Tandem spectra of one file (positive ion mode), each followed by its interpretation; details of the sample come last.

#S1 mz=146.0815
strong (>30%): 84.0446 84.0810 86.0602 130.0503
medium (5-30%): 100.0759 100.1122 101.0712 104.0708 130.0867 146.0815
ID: [M+H]+ of C6H11NO3, probably 4-acetamidobutanoate, CC(=O)NCCCC(=O)O. Likely class: Carboxylic acids and derivatives. tR 0.4 min.
Chance of each structure for C6H11NO3 [M+H]+: 0.83 4-acetamidobutanoate, CC(=O)NCCCC(=O)O | 0.17 none of these
Annotated peaks: 146.0815 C6H12NO3+ precursor | 130.0503 C5H8NO3+ loss of CH4 | 104.0708 C4H10NO2+ loss of C2H2O | 100.0759 C5H10NO+ loss of CH2O2 | 86.0602 C4H8NO+ (piece *CCNC(C)=O) | 84.0810 C5H10N+ loss of CH2O3 | 84.0446 C4H6NO+ loss of C2H6O2

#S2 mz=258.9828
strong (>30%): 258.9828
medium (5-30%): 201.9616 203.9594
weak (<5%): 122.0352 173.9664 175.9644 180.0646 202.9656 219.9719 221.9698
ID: Tentatively 8-Bromotheophylline, Cn1c(=O)c2[nH]c(Br)nc2n(C)c1=O (C7H7BrN4O2, [M+H]+). Likely class: Imidazopyrimidines. tR 2.4 min.
Chance of each structure for C7H7BrN4O2 [M+H]+: 0.66 8-Bromotheophylline, Cn1c(=O)c2[nH]c(Br)nc2n(C)c1=O | 0.34 none of these
Annotated peaks: 258.9828 C7H8BrN4O2+ precursor | 219.9719 C5H7BrN3O2+ loss of C2HN | 201.9616 C5H5BrN3O+ loss of C2H3NO | 173.9664 C4H5BrN3+ loss of C3H3NO2 | 122.0352 C5H4N3O+

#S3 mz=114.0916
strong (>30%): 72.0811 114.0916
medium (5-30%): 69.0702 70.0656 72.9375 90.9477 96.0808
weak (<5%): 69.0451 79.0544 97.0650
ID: C6H12NO+; most likely C6H11NO as [M+H]+. No structure assigned. tR 0.2 min.
Chance of each structure for C6H11NO [M+H]+: 0.25 Caprolactam, OC1=NCCCCC1 | 0.05 3-iminohexan-2-one, CCCC(=N)C(C)=O | 0.70 none of these
Annotated peaks: 114.0916 C6H12NO+ precursor | 97.0650 C6H9O+ loss of NH3 | 96.0808 C6H10N+ loss of H2O | 79.0544 C6H7+ loss of H2O + NH3 | 72.0811 C4H10N+ loss of C2H2O | 70.0656 C4H8N+ loss of C2H4O | 69.0702 C5H9+ loss of CH3NO

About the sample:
Organism: Homo sapiens
Mass spectrometer: Q Exactive
Study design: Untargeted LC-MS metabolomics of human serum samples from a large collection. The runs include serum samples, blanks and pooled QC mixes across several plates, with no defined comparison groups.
Run details: material: serum
Data set: U19 T1000 Serum Untargeted Metabolomics
